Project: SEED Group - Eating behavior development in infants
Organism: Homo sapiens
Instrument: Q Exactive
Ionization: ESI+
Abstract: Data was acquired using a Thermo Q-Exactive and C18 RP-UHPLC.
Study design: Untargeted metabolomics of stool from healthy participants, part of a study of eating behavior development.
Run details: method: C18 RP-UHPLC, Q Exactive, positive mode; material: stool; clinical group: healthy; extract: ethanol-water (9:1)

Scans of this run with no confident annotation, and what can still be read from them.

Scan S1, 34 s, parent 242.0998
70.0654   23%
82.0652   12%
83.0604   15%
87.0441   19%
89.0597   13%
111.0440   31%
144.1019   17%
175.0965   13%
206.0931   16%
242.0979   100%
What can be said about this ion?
Fragments with one fitting formula: 89.0597 C4H9O2+, 87.0441 C4H7O2+, 83.0604 C4H7N2+, 82.0652 C5H8N+, 70.0654 C4H8N+. Tentative formulas, best first: C9H17NNaO5+, score 0.23. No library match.

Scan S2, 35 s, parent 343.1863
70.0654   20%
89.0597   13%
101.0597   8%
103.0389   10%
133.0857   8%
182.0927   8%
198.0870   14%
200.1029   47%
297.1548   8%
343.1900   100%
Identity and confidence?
Fragments with one fitting formula: 103.0389 C4H7O3+, 101.0597 C5H9O2+, 89.0597 C4H9O2+, 70.0654 C4H8N+. No formula scored well. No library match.

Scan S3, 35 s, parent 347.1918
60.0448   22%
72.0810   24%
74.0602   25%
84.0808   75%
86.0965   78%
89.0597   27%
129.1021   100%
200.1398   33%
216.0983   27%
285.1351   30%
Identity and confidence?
C14H27N4O6+; most likely C14H26N4O6 as [M+H]+. No structure assigned.
Possible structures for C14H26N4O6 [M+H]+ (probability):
- Ala-Lys-Glu, CC(N)C(=O)NC(CCCCN)C(=O)NC(CCC(=O)O)C(=O)O: 0.21
- glutamylalanyllysine, CC(NC(=O)C(N)CCC(=O)O)C(=O)NC(CCCCN)C(=O)O: 0.06
- other: 0.73
Fragment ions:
- m/z 60.0448 C2H6NO+
- m/z 72.0810 C4H10N+
- m/z 74.0602 C3H8NO+
- m/z 84.0808 C5H10N+
- m/z 86.0965 C5H12N+
- m/z 89.0597 C4H9O2+
- m/z 129.1021 C6H13N2O+
- m/z 200.1398 C9H18N3O2+ loss of C5H9NO4
- m/z 216.0983 C8H14N3O4+ loss of C6H13NO2

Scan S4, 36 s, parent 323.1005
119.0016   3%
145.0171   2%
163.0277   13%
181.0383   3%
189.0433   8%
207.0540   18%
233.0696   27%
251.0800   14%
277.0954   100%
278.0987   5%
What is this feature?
Reads as metal adduct ion.

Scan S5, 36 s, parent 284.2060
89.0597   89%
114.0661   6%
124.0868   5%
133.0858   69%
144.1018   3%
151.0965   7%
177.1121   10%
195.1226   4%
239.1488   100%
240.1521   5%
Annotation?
Tentatively 3,6,9,12,15-Pentaoxaheptadecan-1-ol, CCOCCOCCOCCOCCOCCO (C12H26O6, [M+NH4]+). Class: Organooxygen compounds.
Possible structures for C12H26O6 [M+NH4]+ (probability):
- 3,6,9,12,15-Pentaoxaheptadecan-1-ol, CCOCCOCCOCCOCCOCCO: 0.55
- other: 0.45
Fragment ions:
- m/z 89.0597 C4H9O2+ loss of C8H21NO4
- m/z 151.0965 C6H15O4+ loss of C6H15NO2
- m/z 195.1226 C8H19O5+ loss of C4H11NO
- m/z 239.1488 C10H23O6+ loss of C2H7N

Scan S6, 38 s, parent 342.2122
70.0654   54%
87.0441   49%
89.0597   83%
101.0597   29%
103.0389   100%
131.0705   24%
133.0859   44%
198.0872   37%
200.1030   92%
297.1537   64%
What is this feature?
Ion formula probably C14H32NO8+. This scan alone may not settle the call.
Fragment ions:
- m/z 87.0441 C4H7O2+
- m/z 89.0597 C4H9O2+
- m/z 101.0597 C5H9O2+
- m/z 103.0389 C4H7O3+
- m/z 131.0705 C6H11O3+
- m/z 297.1537 C12H25O8+ loss of C2H7N

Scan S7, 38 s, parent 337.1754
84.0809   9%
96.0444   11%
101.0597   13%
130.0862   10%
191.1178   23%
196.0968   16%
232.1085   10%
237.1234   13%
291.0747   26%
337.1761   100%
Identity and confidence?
Neutral losses: C6H10O4 to 191.1178. Fragments with one fitting formula: 101.0597 C5H9O2+, 84.0809 C5H10N+. No formula scored well. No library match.

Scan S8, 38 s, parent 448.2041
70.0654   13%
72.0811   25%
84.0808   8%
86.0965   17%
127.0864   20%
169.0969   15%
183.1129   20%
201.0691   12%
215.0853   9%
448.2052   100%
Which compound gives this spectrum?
Fragments with one fitting formula: 86.0965 C5H12N+, 84.0808 C5H10N+, 72.0811 C4H10N+, 70.0654 C4H8N+. Tentative formulas, best first: C26H30N3O2S+, score 0.24. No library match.

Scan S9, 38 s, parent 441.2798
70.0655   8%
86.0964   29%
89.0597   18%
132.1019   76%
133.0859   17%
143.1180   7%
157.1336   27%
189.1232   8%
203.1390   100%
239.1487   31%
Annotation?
Fragments with one fitting formula: 157.1336 C8H17N2O+, 143.1180 C7H15N2O+, 89.0597 C4H9O2+, 86.0964 C5H12N+, 70.0655 C4H8N+. Tentative formulas, best first: C19H41N2O9+, score 0.09. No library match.

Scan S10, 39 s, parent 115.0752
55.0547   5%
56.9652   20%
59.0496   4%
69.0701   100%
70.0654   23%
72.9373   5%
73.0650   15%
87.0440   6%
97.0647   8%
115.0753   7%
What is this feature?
Neutral losses: C2H2O to 73.0650, CH2O2 to 69.0701. Fragments with one fitting formula: 87.0440 C4H7O2+, 73.0650 C4H9O+, 70.0654 C4H8N+, 69.0701 C5H9+. No formula scored well. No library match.

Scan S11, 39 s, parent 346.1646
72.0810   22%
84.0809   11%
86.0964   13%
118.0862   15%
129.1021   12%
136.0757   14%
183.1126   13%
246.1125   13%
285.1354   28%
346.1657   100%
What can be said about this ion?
Fragments with one fitting formula: 136.0757 C8H10NO+, 118.0862 C5H12NO2+, 86.0964 C5H12N+, 84.0809 C5H10N+, 72.0810 C4H10N+. No formula scored well. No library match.

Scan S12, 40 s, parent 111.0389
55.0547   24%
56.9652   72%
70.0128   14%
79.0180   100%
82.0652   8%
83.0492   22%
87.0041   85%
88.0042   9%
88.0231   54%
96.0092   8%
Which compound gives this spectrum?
No formula scored well. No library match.

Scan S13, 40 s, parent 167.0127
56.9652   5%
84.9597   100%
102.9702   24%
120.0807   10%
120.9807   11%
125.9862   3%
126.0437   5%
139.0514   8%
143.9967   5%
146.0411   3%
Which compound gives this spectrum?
Reads as calcium adduct ion (CaC5H7N2O2+).

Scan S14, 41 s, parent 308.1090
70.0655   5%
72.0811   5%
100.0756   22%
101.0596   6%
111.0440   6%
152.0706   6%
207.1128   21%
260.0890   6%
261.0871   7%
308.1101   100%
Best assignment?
Fragments with one fitting formula: 152.0706 C8H10NO2+, 111.0440 C6H7O2+, 72.0811 C4H10N+, 70.0655 C4H8N+. No formula scored well. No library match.

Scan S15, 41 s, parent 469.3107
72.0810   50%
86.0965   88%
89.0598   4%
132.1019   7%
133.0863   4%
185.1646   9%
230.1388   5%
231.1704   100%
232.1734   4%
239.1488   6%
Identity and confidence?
Fragments with one fitting formula: 132.1019 C6H14NO2+, 86.0965 C5H12N+, 72.0810 C4H10N+. No formula scored well. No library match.

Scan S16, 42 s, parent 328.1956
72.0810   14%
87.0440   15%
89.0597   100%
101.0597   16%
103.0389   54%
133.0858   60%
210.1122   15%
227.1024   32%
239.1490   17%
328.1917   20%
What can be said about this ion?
Tentative formulas, best first: C13H30NO8+, score 0.58. If C13H30NO8+: fragment formulas: 239.1490 C10H23O6+, 210.1122 C11H16NO3+, 103.0389 C4H7O3+, 101.0597 C5H9O2+, 89.0597 C4H9O2+, 87.0440 C4H7O2+. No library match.

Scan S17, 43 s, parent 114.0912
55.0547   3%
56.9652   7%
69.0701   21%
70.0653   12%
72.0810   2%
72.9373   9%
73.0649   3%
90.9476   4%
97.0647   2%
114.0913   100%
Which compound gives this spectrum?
C6H12NO+; most likely C6H11NO as [M+H]+. No structure assigned.
Possible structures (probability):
- Caprolactam, OC1=NCCCCC1 as [M+H]+: 0.22
- N-[(Z)-2-methylbut-1-enyl]formamide, CCC(C)=CNC=O as [M+H]+: 0.06
- Isoleucine, CCC(C)C(N)C(=O)O as [M+H-H2O]+: 0.04
- other: 0.68
Fragment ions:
- m/z 55.0547 C4H7+ loss of C2H5NO
- m/z 69.0701 C5H9+ loss of CH3NO
- m/z 70.0653 C4H8N+ loss of C2H4O
- m/z 72.0810 C4H10N+ loss of C2H2O
- m/z 73.0649 C4H9O+ loss of C2H3N
- m/z 97.0647 C6H9O+ loss of NH3
- m/z 114.0913 precursor

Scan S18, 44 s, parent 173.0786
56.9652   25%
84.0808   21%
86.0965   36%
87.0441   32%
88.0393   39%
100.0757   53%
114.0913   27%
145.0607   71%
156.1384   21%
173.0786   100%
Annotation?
Fragments with one fitting formula: 145.0607 C5H9N2O3+. No formula scored well. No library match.

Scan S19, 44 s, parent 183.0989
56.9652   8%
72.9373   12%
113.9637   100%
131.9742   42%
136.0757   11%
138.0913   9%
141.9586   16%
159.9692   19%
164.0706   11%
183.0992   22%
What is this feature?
Reads as inorganic or metal-containing ion.

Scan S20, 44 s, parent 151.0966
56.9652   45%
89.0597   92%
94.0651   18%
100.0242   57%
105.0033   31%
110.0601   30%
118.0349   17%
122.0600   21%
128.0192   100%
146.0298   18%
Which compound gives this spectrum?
C6H15O4+; most likely C6H14O4 as [M+H]+. No structure assigned. Some main peaks are unassigned, so the spectrum may be mixed.

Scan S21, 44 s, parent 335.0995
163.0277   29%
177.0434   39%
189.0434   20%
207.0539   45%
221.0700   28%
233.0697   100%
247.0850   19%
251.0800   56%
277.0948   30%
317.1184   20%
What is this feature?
Reads as metal adduct ion.

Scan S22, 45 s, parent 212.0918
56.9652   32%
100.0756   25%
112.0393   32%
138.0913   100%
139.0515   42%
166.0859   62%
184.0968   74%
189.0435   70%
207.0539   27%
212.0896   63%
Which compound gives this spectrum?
Neutral losses: CO to 184.0968, CH2O2 to 166.0859, C2H2O3 to 138.0913. Fragments with one fitting formula: 138.0913 C8H12NO+, 112.0393 C5H6NO2+. No formula scored well. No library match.

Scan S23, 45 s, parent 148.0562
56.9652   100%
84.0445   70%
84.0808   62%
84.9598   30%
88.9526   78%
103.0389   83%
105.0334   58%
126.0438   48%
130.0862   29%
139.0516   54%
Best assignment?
No formula scored well. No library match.

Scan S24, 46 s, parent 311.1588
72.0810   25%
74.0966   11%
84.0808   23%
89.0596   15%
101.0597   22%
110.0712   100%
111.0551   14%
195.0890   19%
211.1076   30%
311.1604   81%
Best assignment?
Fragments with one fitting formula: 111.0551 C5H7N2O+, 101.0597 C5H9O2+, 89.0596 C4H9O2+, 84.0808 C5H10N+, 74.0966 C4H12N+, 72.0810 C4H10N+. No formula scored well. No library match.

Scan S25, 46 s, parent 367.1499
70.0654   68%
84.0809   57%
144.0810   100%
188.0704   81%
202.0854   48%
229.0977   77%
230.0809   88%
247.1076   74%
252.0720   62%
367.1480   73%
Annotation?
Tentative formulas, best first: C17H23N2O7+, score 0.89. If right, neutral C17H22N2O7, [M+H]+. If C17H23N2O7+: peaks explained: 247.1076 C13H15N2O3+, 230.0809 C13H12NO3+, 229.0977 C13H13N2O2+, 202.0854 C12H12NO2+, 188.0704 C11H10NO2+, 144.0810 C10H10N+, 84.0809 C5H10N+, 70.0654 C4H8N+. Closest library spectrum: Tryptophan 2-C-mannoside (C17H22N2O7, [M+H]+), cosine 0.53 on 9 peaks; too weak to name it.

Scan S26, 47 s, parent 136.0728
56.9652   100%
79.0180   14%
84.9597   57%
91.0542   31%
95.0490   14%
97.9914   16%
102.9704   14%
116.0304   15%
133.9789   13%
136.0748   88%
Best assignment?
No formula scored well. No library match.

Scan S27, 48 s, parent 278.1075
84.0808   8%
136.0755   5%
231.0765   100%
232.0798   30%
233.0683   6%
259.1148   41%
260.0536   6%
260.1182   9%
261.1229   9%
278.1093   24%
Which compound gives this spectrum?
Fragments with one fitting formula: 84.0808 C5H10N+. No formula scored well. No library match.

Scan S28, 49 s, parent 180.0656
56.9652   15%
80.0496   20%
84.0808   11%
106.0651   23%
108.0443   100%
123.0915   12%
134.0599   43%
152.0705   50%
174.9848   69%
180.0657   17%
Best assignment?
Ion formula probably C9H10NO3+.
Fragment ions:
- m/z 80.0496 C5H6N+ loss of C4H4O3
- m/z 106.0651 C7H8N+ loss of C2H2O3
- m/z 108.0443 C6H6NO+ loss of C3H4O2
- m/z 134.0599 C8H8NO+ loss of CH2O2
- m/z 152.0705 C8H10NO2+ loss of CO
- m/z 180.0657 precursor

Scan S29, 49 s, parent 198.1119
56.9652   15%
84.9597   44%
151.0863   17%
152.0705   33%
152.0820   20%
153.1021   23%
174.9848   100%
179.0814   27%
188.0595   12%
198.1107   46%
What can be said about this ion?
C10H16NO3+; most likely C10H15NO3 as [M+H]+. No structure assigned. Some main peaks are unassigned, so the spectrum may be mixed.

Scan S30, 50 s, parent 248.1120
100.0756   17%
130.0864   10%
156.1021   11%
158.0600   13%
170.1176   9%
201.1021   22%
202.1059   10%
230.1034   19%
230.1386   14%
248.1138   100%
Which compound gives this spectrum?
Ion formula probably C10H18NO6+.
Fragment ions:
- m/z 100.0756 C5H10NO+ loss of C5H8O5
- m/z 130.0864 C6H12NO2+ loss of C4H6O4
- m/z 156.1021 C8H14NO2+ loss of C2H4O4
- m/z 158.0600 C10H8NO+ loss of H10O5
- m/z 170.1176 C9H16NO2+ loss of CH2O4
- m/z 230.1034 C10H16NO5+ loss of H2O
- m/z 248.1138 precursor

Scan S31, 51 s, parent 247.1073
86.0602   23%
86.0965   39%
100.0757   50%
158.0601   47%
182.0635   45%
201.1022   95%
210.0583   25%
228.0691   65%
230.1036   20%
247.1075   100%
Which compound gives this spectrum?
C13H15N2O3+; most likely C13H14N2O3 as [M+H]+. No structure assigned.
Fragment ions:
- m/z 86.0602 C4H8NO+ loss of C9H7NO2
- m/z 100.0757 C5H10NO+ loss of C8H5NO2
- m/z 158.0601 C10H8NO+ loss of C3H7NO2
- m/z 201.1022 C12H13N2O+ loss of CH2O2
- m/z 230.1036 C13H14N2O2+•
- m/z 247.1075 precursor

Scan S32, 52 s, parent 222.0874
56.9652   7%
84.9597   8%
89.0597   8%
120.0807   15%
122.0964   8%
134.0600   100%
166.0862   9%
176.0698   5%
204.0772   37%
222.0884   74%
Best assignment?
Ion formula probably C10H12N3O3+. This spectrum alone may not be enough to confirm it.
Fragment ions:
- m/z 89.0597 C4H9O2+ loss of C6H3N3O
- m/z 120.0807 C8H10N+ loss of C2H2N2O3
- m/z 122.0964 C8H12N+ loss of C2N2O3
- m/z 134.0600 C8H8NO+ loss of C2H4N2O2
- m/z 166.0862 C9H12NO2+ loss of CN2O
- m/z 204.0772 C10H10N3O2+ loss of H2O
- m/z 222.0884 precursor

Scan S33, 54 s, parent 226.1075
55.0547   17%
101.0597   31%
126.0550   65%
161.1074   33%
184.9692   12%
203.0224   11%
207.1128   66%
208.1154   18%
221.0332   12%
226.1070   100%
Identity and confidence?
Ion formula probably C11H16NO4+. This scan alone may not settle the call.

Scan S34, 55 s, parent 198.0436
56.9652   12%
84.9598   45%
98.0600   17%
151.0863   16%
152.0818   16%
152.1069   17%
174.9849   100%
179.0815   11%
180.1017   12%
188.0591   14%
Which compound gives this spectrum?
Reads as calcium adduct ion (CaC7H12NO3+).
